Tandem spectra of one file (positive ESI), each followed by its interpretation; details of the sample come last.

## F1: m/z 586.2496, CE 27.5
> {55.0187, 0.182} "C3H3O+"
> {70.0659, 0.145}
> {85.0291, 0.131} "C4H5O2+"
> {91.0547, 0.208} "C7H7+"
> {103.0546, 0.149} "C8H7+"
> {105.0704, 0.269} "C8H9+"
> {106.0418, 0.250} "C7H6O+•"
> {121.0650, 0.420} "C8H9O+"
> {131.0490, 0.223} "C9H7O+"
> {133.0285, 0.164} "C8H5O2+"
> {133.0648, 0.194} "C9H9O+"
> {134.0362, 0.164} "C8H6O2+•"
> {137.0596, 0.177} "C8H9O2+"
> {149.0598, 0.461} "C9H9O2+"
> {161.0600, 0.390} "C10H9O2+"
> {163.0755, 0.199} "C10H11O2+"
> {177.0546, 0.311} "C10H9O3+"
> {181.0862, 0.162} "C10H13O3+"
> {191.0704, 0.531} "C11H11O3+"
> {193.0861, 0.292} "C11H13O3+"
> {209.0809, 1.000} "C11H13O4+"
> {235.0966, 0.271} "C13H15O4+"
Assignment: Tentatively Citrusin B, COc1cc(C(O)C(CO)Oc2c(OC)cc(C=CCO)cc2OC)ccc1OC1OC(CO)C(O)C(O)C1O or a related isomer (C27H36O13, [M+NH4]+). (p = 0.51).
Candidates for C27H36O13 [M+NH4]+, with the chance of each: Citrusin B, COc1cc(C(O)C(CO)Oc2c(OC)cc(C=CCO)cc2OC)ccc1OC1OC(CO)C(O)C(O)C1O (0.23); Guaiacylglycerol beta-sinapyl ether 7-O-glucoside, COc1cc(C(OC2OC(CO)C(O)C(O)C2O)C(CO)Oc2c(OC)cc(C=CCO)cc2OC)ccc1O (0.15); COc1cc(C=CCO)ccc1OC(CO)C(OC1OC(CO)C(O)C(O)C1O)c1cc(OC)c(O)c(OC)c1 (0.05); COc1cc(C(O)C(COC2OC(CO)C(O)C(O)C2O)Oc2c(OC)cc(CC=CO)cc2OC)ccc1O (0.04); none of these (0.53)

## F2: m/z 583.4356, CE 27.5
> {55.0552, 0.283} "C4H7+"
> {67.0551, 0.626} "C5H7+"
> {69.0708, 0.284} "C5H9+"
> {79.0550, 0.431} "C6H7+"
> {81.0706, 0.624} "C6H9+"
> {91.0548, 0.551} "C7H7+"
> {93.0705, 0.552} "C7H9+"
> {95.0861, 0.516} "C7H11+"
> {105.0703, 0.488} "C8H9+"
> {107.0859, 0.370} "C8H11+"
> {109.1016, 0.246} "C8H13+"
> {119.0858, 0.486} "C9H11+"
> {121.1016, 0.308} "C9H13+"
> {131.0856, 0.389} "C10H11+"
> {133.1013, 0.414} "C10H13+"
> {143.0858, 0.290} "C11H11+"
> {145.1013, 0.436} "C11H13+"
> {147.1169, 0.241} "C11H15+"
> {157.1013, 0.299} "C12H13+"
> {159.1170, 0.308} "C12H15+"
> {171.1168, 0.242} "C13H15+"
> {583.4358, 1.000} "C37H59O5+ precursor"
Assignment: Best ion formula, uncertain: C37H59O5+.

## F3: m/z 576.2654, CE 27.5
> {65.0395, 0.177} "C5H5+"
> {69.0343, 0.353} "C4H5O+"
> {71.0499, 0.201} "C4H7O+"
> {79.0549, 0.335} "C6H7+"
> {85.0291, 0.543} "C4H5O2+"
> {91.0549, 0.355} "C7H7+"
> {93.0341, 0.362} "C6H5O+"
> {105.0704, 0.264} "C8H9+"
> {115.0547, 0.356} "C9H7+"
> {128.0623, 0.954} "C10H8+•"
> {129.0702, 0.893} "C10H9+"
> {141.0700, 0.247} "C11H9+"
> {142.0780, 0.217} "C11H10+•"
> {143.0858, 0.247} "C11H11+"
> {145.0645, 0.233} "C10H9O+"
> {153.0700, 0.494} "C12H9+"
> {154.0778, 0.253} "C12H10+•"
> {155.0606, 0.167}
> {155.0856, 0.799} "C12H11+"
> {165.0701, 0.229} "C13H9+"
> {199.1118, 1.000} "C14H15O+"
> {217.1227, 0.164} "C14H17O2+"
Assignment: Tentatively OCCCCC(C=CC#CC#CC=CCOC1OC(CO)C(O)C(O)C1O)OC1OC(CO)C(O)C(O)C1O or a related isomer (C26H38O13, [M+NH4]+). Class: Fatty Acyls. (p = 0.50).
Candidates for C26H38O13 [M+NH4]+, with the chance of each: OCC=CC#CC#CC=CC(CCCCO)OC1OC(CO)C(O)C(O)C1OC1OC(CO)C(O)C(O)C1O (0.10); CC=CC#CC#CC(O)C(C=CCCCO)OC1OC(COC2OC(CO)C(O)C(O)C2O)C(O)C(O)C1O (0.07); OCCCCC(C=CC#CC#CC=CCOC1OC(CO)C(O)C(O)C1O)OC1OC(CO)C(O)C(O)C1O (0.04); none of these (0.79)

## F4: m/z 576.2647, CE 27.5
> {53.0395, 0.200} "C4H5+"
> {69.0344, 0.198} "C4H5O+"
> {71.0499, 1.000} "C4H7O+"
> {79.0549, 0.295} "C6H7+"
> {81.0342, 0.170} "C5H5O+"
> {85.0290, 0.435} "C4H5O2+"
> {91.0548, 0.386} "C7H7+"
> {105.0703, 0.200} "C8H9+"
> {109.0287, 0.163} "C6H5O2+"
> {115.0546, 0.342} "C9H7+"
> {117.0703, 0.192} "C9H9+"
> {128.0622, 0.676} "C10H8+•"
> {129.0702, 0.667} "C10H9+"
> {141.0702, 0.214} "C11H9+"
> {143.0856, 0.264} "C11H11+"
> {153.0699, 0.262} "C12H9+"
> {155.0854, 0.284} "C12H11+"
> {157.0648, 0.254} "C11H9O+"
> {165.0699, 0.393} "C13H9+"
> {166.0779, 0.175} "C13H10+•"
> {199.1120, 0.222} "C14H15O+"
> {217.1223, 0.269} "C14H17O2+"
Assignment: Tentatively OCCCCC(C=CC#CC#CC=CCOC1OC(CO)C(O)C(O)C1O)OC1OC(CO)C(O)C(O)C1O or a related isomer (C26H38O13, [M+NH4]+). Class: Fatty Acyls. (p = 0.50).

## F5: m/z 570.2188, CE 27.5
> {79.0550, 0.162} "C6H7+"
> {105.0704, 0.181} "C8H9+"
> {107.0495, 0.237} "C7H7O+"
> {131.0494, 0.196} "C9H7O+"
> {132.0573, 0.251} "C9H8O+•"
> {133.0651, 0.181} "C9H9O+"
> {135.0442, 0.380} "C8H7O2+"
> {137.0598, 0.117} "C8H9O2+"
> {160.0522, 0.147} "C10H8O2+•"
> {161.0598, 0.371} "C10H9O2+"
> {163.0391, 0.522} "C9H7O3+"
> {167.0705, 0.383} "C9H11O3+"
> {175.0757, 0.101} "C11H11O2+"
> {177.0548, 0.128} "C10H9O3+"
> {191.0706, 0.184} "C11H11O3+"
> {192.0782, 1.000} "C11H12O3+•"
> {193.0860, 0.551} "C11H13O3+"
> {201.0546, 0.110} "C12H9O3+"
> {219.1015, 0.232} "C13H15O3+"
> {225.0757, 0.111} "C11H13O5+"
> {355.1160, 0.125}
> {373.1273, 0.107}
Assignment: C26H36NO13+; most likely C26H32O13 as [M+NH4]+. No structure assigned. (p = 0.81).
Candidates for C26H32O13 [M+NH4]+, with the chance of each: COC(=O)C1=COC(OC2OC(CO)C(O)C(O)C2O)C2C1CC(OC(=O)C=Cc1ccc(O)c(O)c1)C2C (0.15); COC(=O)C1=COC(OC2OC(CO)C(O)C(O)C2O)C2C1CC(OC(=O)C=Cc1ccc(O)cc1)C2(C)O (0.10); CC(=O)C1(C)CC(O)C2(O)C=COC(OC3OC(COC(=O)C=Cc4ccc(O)c(O)c4)C(O)C(O)C3O)C12 (0.05); COC(=O)C1=COC(OC2OC(CO)C(O)C(O)C2O)C2C1C(OC(=O)C=Cc1ccccc1)C(O)C2(C)O (0.05); COC(=O)C1=COC(OC2OC(COC(=O)C=Cc3ccc(O)c(O)c3)C(O)C(O)C2O)C2C1CCC2(C)O (0.04); none of these (0.61)

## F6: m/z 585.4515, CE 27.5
> {55.0551, 0.242} "C4H7+"
> {67.0551, 0.659} "C5H7+"
> {69.0707, 0.210} "C5H9+"
> {79.0549, 0.379} "C6H7+"
> {81.0706, 0.577} "C6H9+"
> {83.0862, 0.149} "C6H11+"
> {91.0548, 0.374} "C7H7+"
> {93.0704, 0.485} "C7H9+"
> {95.0861, 0.489} "C7H11+"
> {105.0703, 0.374} "C8H9+"
> {107.0860, 0.362} "C8H11+"
> {109.1016, 0.243} "C8H13+"
> {119.0860, 0.316} "C9H11+"
> {121.1017, 0.254} "C9H13+"
> {131.0859, 0.230} "C10H11+"
> {133.1014, 0.299} "C10H13+"
> {135.1169, 0.160} "C10H15+"
> {145.1013, 0.238} "C11H13+"
> {147.1169, 0.211} "C11H15+"
> {159.1172, 0.183} "C12H15+"
> {161.1327, 0.142} "C12H17+"
> {585.4515, 1.000} "C37H61O5+ precursor"
Assignment: Best ion formula, uncertain: C37H61O5+.

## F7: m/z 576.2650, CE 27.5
> {69.0343, 0.294} "C4H5O+"
> {69.0904, 0.227}
> {71.0499, 0.837} "C4H7O+"
> {79.0549, 0.243} "C6H7+"
> {85.0291, 1.000} "C4H5O2+"
> {91.0547, 0.326} "C7H7+"
> {97.0291, 0.253} "C5H5O2+"
> {115.0546, 0.439} "C9H7+"
> {117.0703, 0.166} "C9H9+"
> {127.0392, 0.173} "C6H7O3+"
> {128.0622, 0.895} "C10H8+•"
> {129.0702, 0.749} "C10H9+"
> {141.0698, 0.321} "C11H9+"
> {143.0856, 0.190} "C11H11+"
> {145.0495, 0.339} "C6H9O4+"
> {153.0700, 0.332} "C12H9+"
> {155.0856, 0.341} "C12H11+"
> {157.0649, 0.257} "C11H9O+"
> {163.0602, 0.182} "C6H11O5+"
> {165.0700, 0.591} "C13H9+"
> {166.0778, 0.175} "C13H10+•"
> {199.1117, 0.545} "C14H15O+"
Assignment: Tentatively OCCCCC(C=CC#CC#CC=CCOC1OC(CO)C(O)C(O)C1O)OC1OC(CO)C(O)C(O)C1O or a related isomer (C26H38O13, [M+NH4]+). Class: Fatty Acyls. (p = 0.50).

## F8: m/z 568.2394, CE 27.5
> {79.0551, 0.060} "C6H7+"
> {85.0290, 0.062} "C4H5O2+"
> {91.0549, 0.054} "C7H7+"
> {107.0498, 0.091} "C7H7O+"
> {129.0702, 0.084} "C10H9+"
> {133.0648, 0.070} "C9H9O+"
> {137.0598, 0.064} "C8H9O2+"
> {159.0806, 0.079} "C11H11O+"
> {161.0596, 0.100} "C10H9O2+"
> {167.0705, 1.000} "C9H11O3+"
> {175.0755, 0.251} "C11H11O2+"
> {179.0705, 0.089} "C10H11O3+"
> {187.0755, 0.229} "C12H11O2+"
> {191.0701, 0.088} "C11H11O3+"
> {205.0857, 0.076} "C12H13O3+"
> {249.0905, 0.060}
> {281.1177, 0.108} "C18H17O3+"
> {309.1122, 0.121} "C19H17O4+"
> {321.1104, 0.061}
> {341.1385, 0.371} "C20H21O5+"
> {353.1373, 0.092}
> {371.1487, 0.078} "C21H23O6+"
Assignment: Tentatively Isoeucommin A, COc1cc(C2OCC3C(c4cc(OC)c(O)c(OC)c4)OCC23)ccc1OC1OC(CO)C(O)C(O)C1O or a related isomer (C27H34O12, [M+NH4]+). Class: Lignan glycosides. (p = 0.52).
Candidates for C27H34O12 [M+NH4]+, with the chance of each: Eucommin A, COc1cc(C2OCC3C(c4cc(OC)c(OC5OC(CO)C(O)C(O)C5O)c(OC)c4)OCC23)ccc1O (0.16); Isoeucommin A, COc1cc(C2OCC3C(c4cc(OC)c(O)c(OC)c4)OCC23)ccc1OC1OC(CO)C(O)C(O)C1O (0.08); none of these (0.76)

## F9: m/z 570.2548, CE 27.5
> {70.0659, 0.033}
> {85.0290, 0.023}
> {129.0701, 0.076} "C10H9+"
> {131.0857, 0.067} "C10H11+"
> {137.0598, 0.027}
> {141.0700, 0.054} "C11H9+"
> {157.0649, 0.062} "C11H9O+"
> {158.0730, 0.027}
> {159.0805, 0.060} "C11H11O+"
> {167.0704, 0.038}
> {169.0648, 0.022}
> {174.0677, 0.136} "C11H10O2+•"
> {175.0754, 0.061} "C11H11O2+"
> {186.0680, 0.034}
> {189.0910, 0.234} "C12H13O2+"
> {201.0910, 0.088} "C13H13O2+"
> {219.1016, 1.000} "C13H15O3+"
> {220.1050, 0.042}
Assignment: Tentatively COc1cc2c(cc1O)C(c1cc(OC)c(O)c(OC)c1)C(CO)C(COC1OC(CO)C(O)C(O)C1O)C2 or a related isomer (C27H36O12, [M+NH4]+). (p = 0.52).
Candidates for C27H36O12 [M+NH4]+, with the chance of each: 5'-Methoxyisolariciresinol 3alpha-O-beta-glucopyranoside, COc1cc2c(cc1O)C(c1cc(OC)c(O)c(OC)c1)C(COC1OC(CO)C(O)C(O)C1O)C(CO)C2 (0.07); COc1cc2c(cc1O)C(c1cc(OC)c(O)c(OC)c1)C(CO)C(COC1OC(CO)C(O)C(O)C1O)C2 (0.06); none of these (0.87)

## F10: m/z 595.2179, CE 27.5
> {79.0549, 0.083} "C6H7+"
> {91.0548, 0.215} "C7H7+"
> {105.0703, 0.068} "C8H9+"
> {107.0496, 0.203} "C7H7O+"
> {115.0547, 0.082} "C9H7+"
> {119.0494, 0.071} "C8H7O+"
> {123.0443, 0.089} "C7H7O2+"
> {135.0441, 0.070} "C8H7O2+"
> {137.0598, 0.071} "C8H9O2+"
> {151.0754, 0.119} "C9H11O2+"
> {161.0598, 0.067} "C10H9O2+"
> {163.0391, 0.134} "C9H7O3+"
> {165.0549, 0.119} "C9H9O3+"
> {167.0704, 1.000} "C9H11O3+"
> {181.0496, 0.508} "C9H9O4+"
> {191.0703, 0.077} "C11H11O3+"
> {287.0549, 0.168} "C15H11O6+"
> {359.1128, 0.089} "C19H19O7+"
> {385.1281, 0.133} "C21H21O7+"
> {416.1465, 0.321} "C22H24O8+•"
> {565.2076, 0.070} "C31H33O10+ (loss of CH2O)"
> {595.2166, 0.466} "C32H35O11+ precursor"
Assignment: Best ion formula, uncertain: C32H35O11+. (p = 0.69).

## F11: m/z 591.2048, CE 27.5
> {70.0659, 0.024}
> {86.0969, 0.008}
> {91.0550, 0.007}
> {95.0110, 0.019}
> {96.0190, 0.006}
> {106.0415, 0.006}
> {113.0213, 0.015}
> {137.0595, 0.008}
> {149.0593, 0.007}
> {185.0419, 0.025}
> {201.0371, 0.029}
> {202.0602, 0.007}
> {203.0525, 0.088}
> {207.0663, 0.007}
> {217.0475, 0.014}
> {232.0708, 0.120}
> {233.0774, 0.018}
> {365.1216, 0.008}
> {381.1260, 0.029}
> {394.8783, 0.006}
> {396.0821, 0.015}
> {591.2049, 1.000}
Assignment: Fragments with one fitting formula: 96.0190 C3H2N3O+, 86.0969 C5H12N+. No confident formula. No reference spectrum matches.

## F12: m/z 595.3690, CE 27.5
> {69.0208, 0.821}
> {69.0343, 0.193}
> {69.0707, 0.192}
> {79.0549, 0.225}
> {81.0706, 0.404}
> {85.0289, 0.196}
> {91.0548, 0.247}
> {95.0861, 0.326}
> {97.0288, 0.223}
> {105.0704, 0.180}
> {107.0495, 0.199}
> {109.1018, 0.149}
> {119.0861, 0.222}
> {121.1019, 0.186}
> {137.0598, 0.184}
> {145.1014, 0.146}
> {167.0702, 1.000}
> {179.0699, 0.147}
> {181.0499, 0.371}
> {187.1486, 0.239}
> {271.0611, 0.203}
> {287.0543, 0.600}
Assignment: Fragments with one fitting formula: 145.1014 C11H13+, 121.1019 C9H13+, 119.0861 C9H11+, 109.1018 C8H13+, 107.0495 C7H7O+, 105.0704 C8H9+, 97.0288 C5H5O2+, 95.0861 C7H11+, 91.0548 C7H7+, 85.0289 C4H5O2+, 81.0706 C6H9+, 79.0549 C6H7+. No confident formula. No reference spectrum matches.

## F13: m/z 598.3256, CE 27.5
> {55.0551, 0.265} "C4H7+"
> {67.0551, 0.891} "C5H7+"
> {69.0707, 0.333} "C5H9+"
> {79.0548, 0.251} "C6H7+"
> {81.0706, 1.000} "C6H9+"
> {83.0863, 0.232} "C6H11+"
> {91.0549, 0.179} "C7H7+"
> {93.0706, 0.419} "C7H9+"
> {95.0861, 0.943} "C7H11+"
> {105.0705, 0.214} "C8H9+"
> {107.0860, 0.213} "C8H11+"
> {109.1016, 0.402} "C8H13+"
> {121.1014, 0.291} "C9H13+"
> {123.1173, 0.181} "C9H15+"
> {133.1018, 0.223} "C10H13+"
> {135.1171, 0.174} "C10H15+"
> {161.1328, 0.204} "C12H17+"
> {245.2272, 0.709} "C18H29+"
> {263.2370, 0.951} "C18H31O+"
> {337.2733, 0.465}
> {341.1021, 0.174}
> {479.2128, 0.163}
Assignment: Tentatively the lipid SQMG 18:2 (C27H48O11S, [M+NH4]+). (p = 0.56).

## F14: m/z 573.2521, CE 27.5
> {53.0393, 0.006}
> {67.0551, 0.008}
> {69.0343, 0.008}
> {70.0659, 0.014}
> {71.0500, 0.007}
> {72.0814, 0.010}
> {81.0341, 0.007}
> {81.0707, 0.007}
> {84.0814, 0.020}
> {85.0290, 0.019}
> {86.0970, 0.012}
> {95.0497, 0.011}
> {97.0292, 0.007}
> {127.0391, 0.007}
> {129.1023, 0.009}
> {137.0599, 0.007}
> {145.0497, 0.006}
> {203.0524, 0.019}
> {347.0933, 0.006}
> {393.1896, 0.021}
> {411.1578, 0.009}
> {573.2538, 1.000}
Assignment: Losses from the precursor: C6H12O6 to 393.1896. Fragments with one fitting formula: 145.0497 C6H9O4+, 129.1023 C6H13N2O+, 127.0391 C6H7O3+, 97.0292 C5H5O2+, 95.0497 C6H7O+, 86.0970 C5H12N+, 85.0290 C4H5O2+, 84.0814 C5H10N+, 81.0341 C5H5O+, 72.0814 C4H10N+. No confident formula. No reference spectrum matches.

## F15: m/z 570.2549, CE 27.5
> {70.0659, 0.021}
> {91.0549, 0.024}
> {129.0701, 0.065} "C10H9+"
> {131.0858, 0.068} "C10H11+"
> {137.0595, 0.023}
> {141.0699, 0.057} "C11H9+"
> {157.0649, 0.059} "C11H9O+"
> {158.0727, 0.030}
> {159.0805, 0.055} "C11H11O+"
> {167.0702, 0.027}
> {169.0650, 0.030}
> {174.0677, 0.123} "C11H10O2+•"
> {175.0754, 0.057} "C11H11O2+"
> {186.0674, 0.027}
> {189.0912, 0.217} "C12H13O2+"
> {191.1070, 0.021}
> {193.0862, 0.020}
> {201.0911, 0.088} "C13H13O2+"
> {219.1017, 1.000} "C13H15O3+"
> {220.1053, 0.041}
Assignment: Tentatively COc1cc2c(cc1O)C(c1cc(OC)c(O)c(OC)c1)C(CO)C(COC1OC(CO)C(O)C(O)C1O)C2 or a related isomer (C27H36O12, [M+NH4]+). Class: Lignan glycosides. (p = 0.52).
Candidates for C27H36O12 [M+NH4]+, with the chance of each: 5'-Methoxyisolariciresinol 3alpha-O-beta-glucopyranoside, COc1cc2c(cc1O)C(c1cc(OC)c(O)c(OC)c1)C(COC1OC(CO)C(O)C(O)C1O)C(CO)C2 (0.07); COc1cc2c(cc1O)C(c1cc(OC)c(O)c(OC)c1)C(CO)C(COC1OC(CO)C(O)C(O)C1O)C2 (0.06); none of these (0.87)

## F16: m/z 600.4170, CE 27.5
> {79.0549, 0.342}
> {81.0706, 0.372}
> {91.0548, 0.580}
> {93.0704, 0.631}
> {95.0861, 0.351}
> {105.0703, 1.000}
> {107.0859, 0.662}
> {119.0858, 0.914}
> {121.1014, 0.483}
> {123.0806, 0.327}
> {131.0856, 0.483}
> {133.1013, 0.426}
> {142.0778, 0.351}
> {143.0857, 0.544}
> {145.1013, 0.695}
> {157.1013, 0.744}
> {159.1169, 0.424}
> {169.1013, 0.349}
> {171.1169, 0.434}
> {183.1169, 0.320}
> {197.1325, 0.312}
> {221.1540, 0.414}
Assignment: Fragments with one fitting formula: 171.1169 C13H15+, 169.1013 C13H13+, 159.1169 C12H15+, 157.1013 C12H13+, 145.1013 C11H13+, 143.0857 C11H11+, 133.1013 C10H13+, 131.0856 C10H11+, 123.0806 C8H11O+, 121.1014 C9H13+, 119.0858 C9H11+, 107.0859 C8H11+, 105.0703 C8H9+, 95.0861 C7H11+, 93.0704 C7H9+, 91.0548 C7H7+, 79.0549 C6H7+. No confident formula. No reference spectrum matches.

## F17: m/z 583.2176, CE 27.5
> {81.0343, 0.104} "C5H5O+"
> {91.0548, 0.094} "C7H7+"
> {105.0700, 0.086} "C8H9+"
> {107.0497, 0.130} "C7H7O+"
> {115.0547, 0.132} "C9H7+"
> {117.0703, 0.099} "C9H9+"
> {123.0444, 0.081} "C7H7O2+"
> {133.0652, 0.087} "C9H9O+"
> {137.0598, 1.000} "C8H9O2+"
> {145.0649, 0.146} "C10H9O+"
> {151.0392, 0.177} "C8H7O3+"
> {161.0596, 0.150} "C10H9O2+"
> {167.0704, 0.839} "C9H11O3+"
> {173.0595, 0.153} "C11H9O2+"
> {181.0498, 0.194} "C9H9O4+"
> {205.0863, 0.128} "C12H13O3+"
> {207.0658, 0.085} "C11H11O4+"
> {217.0858, 0.109} "C13H13O3+"
> {235.0967, 0.149} "C13H15O4+"
> {329.1012, 0.152}
> {459.1655, 0.247} "C24H27O9+"
> {565.2060, 0.156}
Assignment: C31H35O11+; most likely C31H34O11 as [M+H]+. No structure assigned. (p = 0.87).

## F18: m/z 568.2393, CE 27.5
> {81.0342, 0.104} "C5H5O+"
> {85.0290, 0.142} "C4H5O2+"
> {115.0546, 0.121} "C9H7+"
> {117.0699, 0.128} "C9H9+"
> {122.0367, 0.088}
> {129.0702, 0.084} "C10H9+"
> {137.0598, 0.945} "C8H9O2+"
> {145.0650, 0.277} "C10H9O+"
> {160.0521, 0.162} "C10H8O2+•"
> {161.0600, 0.091} "C10H9O2+"
> {167.0706, 0.439} "C9H11O3+"
> {173.0598, 0.419} "C11H9O2+"
> {175.0755, 1.000} "C11H11O2+"
> {187.0755, 0.379} "C12H11O2+"
> {190.0624, 0.192} "C11H10O3+•"
> {205.0861, 0.875} "C12H13O3+"
> {217.0857, 0.353} "C13H13O3+"
> {235.0964, 0.414} "C13H15O4+"
> {265.1076, 0.195} "C14H17O5+"
> {341.1388, 0.130} "C20H21O5+"
> {353.1389, 0.111}
> {371.1493, 0.220} "C21H23O6+"
Assignment: Tentatively Isoeucommin A, COc1cc(C2OCC3C(c4cc(OC)c(O)c(OC)c4)OCC23)ccc1OC1OC(CO)C(O)C(O)C1O or a related isomer (C27H34O12, [M+NH4]+). Class: Lignan glycosides. (p = 0.52).
Candidates for C27H34O12 [M+NH4]+, with the chance of each: Isoeucommin A, COc1cc(C2OCC3C(c4cc(OC)c(O)c(OC)c4)OCC23)ccc1OC1OC(CO)C(O)C(O)C1O (0.26); Eucommin A, COc1cc(C2OCC3C(c4cc(OC)c(OC5OC(CO)C(O)C(O)C5O)c(OC)c4)OCC23)ccc1O (0.11); none of these (0.63)

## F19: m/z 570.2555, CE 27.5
> {85.0291, 0.072} "C4H5O2+"
> {91.0549, 0.061} "C7H7+"
> {107.0496, 0.073} "C7H7O+"
> {121.0650, 0.062} "C8H9O+"
> {129.0701, 0.055} "C10H9+"
> {137.0236, 0.161} "C7H5O3+"
> {137.0597, 0.053} "C8H9O2+"
> {153.0183, 0.203} "C7H5O4+"
> {157.0653, 0.056} "C11H9O+"
> {161.0598, 0.109} "C10H9O2+"
> {163.0755, 0.060} "C10H11O2+"
> {167.0706, 0.219} "C9H11O3+"
> {181.0861, 0.257} "C10H13O3+"
> {189.0910, 0.244} "C12H13O2+"
> {207.1014, 0.060} "C12H15O3+"
> {283.0967, 0.053} "C17H15O4+"
> {285.1119, 0.073} "C17H17O4+"
> {317.1384, 0.069} "C18H21O5+"
> {343.1543, 0.132} "C20H23O5+"
> {361.1646, 1.000} "C20H25O6+"
> {362.1679, 0.077}
> {419.0854, 0.102}
Assignment: Tentatively COc1cc(C2Oc3c(OC)cc(CCCO)cc3C2COC2OC(CO)C(O)C(O)C2O)cc(OC)c1O or a related isomer (C27H36O12, [M+NH4]+). Class: 2-arylbenzofuran flavonoids. (p = 0.52).
Candidates for C27H36O12 [M+NH4]+, with the chance of each: COc1cc(C2Oc3c(OC)cc(CCCO)cc3C2COC2OC(CO)C(O)C(O)C2O)cc(OC)c1O (0.29); none of these (0.71)

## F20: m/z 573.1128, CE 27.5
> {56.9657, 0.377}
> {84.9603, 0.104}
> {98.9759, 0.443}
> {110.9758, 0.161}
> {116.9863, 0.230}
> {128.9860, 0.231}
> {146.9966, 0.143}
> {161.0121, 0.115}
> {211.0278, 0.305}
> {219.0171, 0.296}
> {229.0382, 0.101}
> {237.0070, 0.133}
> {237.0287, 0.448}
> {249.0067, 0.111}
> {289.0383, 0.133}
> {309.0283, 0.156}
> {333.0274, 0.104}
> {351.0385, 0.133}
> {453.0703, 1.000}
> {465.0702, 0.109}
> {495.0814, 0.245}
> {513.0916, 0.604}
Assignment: Losses from the precursor: C2H4O2 to 513.0916, C12H20O10 to 249.0067. No confident formula. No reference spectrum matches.

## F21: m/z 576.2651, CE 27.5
> {69.0343, 0.359} "C4H5O+"
> {71.0500, 0.175} "C4H7O+"
> {79.0550, 0.255} "C6H7+"
> {85.0291, 1.000} "C4H5O2+"
> {91.0551, 0.229} "C7H7+"
> {93.0341, 0.336} "C6H5O+"
> {97.0290, 0.193} "C5H5O2+"
> {105.0705, 0.240} "C8H9+"
> {115.0547, 0.253} "C9H7+"
> {127.0394, 0.207} "C6H7O3+"
> {128.0623, 0.718} "C10H8+•"
> {129.0701, 0.634} "C10H9+"
> {141.0702, 0.174} "C11H9+"
> {143.0854, 0.241} "C11H11+"
> {145.0500, 0.293} "C6H9O4+"
> {153.0695, 0.292} "C12H9+"
> {154.0777, 0.204} "C12H10+•"
> {155.0856, 0.549} "C12H11+"
> {163.0605, 0.159} "C6H11O5+"
> {165.0706, 0.155} "C13H9+"
> {199.1121, 0.696} "C14H15O+"
> {217.1224, 0.175} "C14H17O2+"
Assignment: Tentatively OCCCCC(C=CC#CC#CC=CCOC1OC(CO)C(O)C(O)C1O)OC1OC(CO)C(O)C(O)C1O or a related isomer (C26H38O13, [M+NH4]+). Class: Fatty Acyls. (p = 0.50).
Candidates for C26H38O13 [M+NH4]+, with the chance of each: OCC=CC#CC#CC=CC(CCCCO)OC1OC(CO)C(O)C(O)C1OC1OC(CO)C(O)C(O)C1O (0.10); CC=CC#CC#CC(O)C(C=CCCCO)OC1OC(COC2OC(CO)C(O)C(O)C2O)C(O)C(O)C1O (0.07); OCCCCC(C=CC#CC#CC=CCOC1OC(CO)C(O)C(O)C1O)OC1OC(CO)C(O)C(O)C1O (0.04); none of these (0.79)

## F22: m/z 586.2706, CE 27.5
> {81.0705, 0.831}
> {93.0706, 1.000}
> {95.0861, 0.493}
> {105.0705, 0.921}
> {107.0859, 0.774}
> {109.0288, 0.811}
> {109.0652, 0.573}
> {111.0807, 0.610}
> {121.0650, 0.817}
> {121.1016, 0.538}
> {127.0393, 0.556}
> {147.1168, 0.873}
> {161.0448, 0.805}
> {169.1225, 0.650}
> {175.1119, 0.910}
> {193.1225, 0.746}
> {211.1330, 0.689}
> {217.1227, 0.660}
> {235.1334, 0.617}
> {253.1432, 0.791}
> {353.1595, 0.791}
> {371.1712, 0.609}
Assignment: Fragments with one fitting formula: 169.1225 C10H17O2+, 161.0448 C6H9O5+, 147.1168 C11H15+, 127.0393 C6H7O3+, 121.1016 C9H13+, 121.0650 C8H9O+, 111.0807 C7H11O+, 109.0652 C7H9O+, 109.0288 C6H5O2+, 107.0859 C8H11+, 105.0705 C8H9+, 95.0861 C7H11+, 93.0706 C7H9+, 81.0705 C6H9+. No confident formula. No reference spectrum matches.

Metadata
Species named by the depositors: Platycodon grandiflorus
Acquired on: Q Exactive
Dataset: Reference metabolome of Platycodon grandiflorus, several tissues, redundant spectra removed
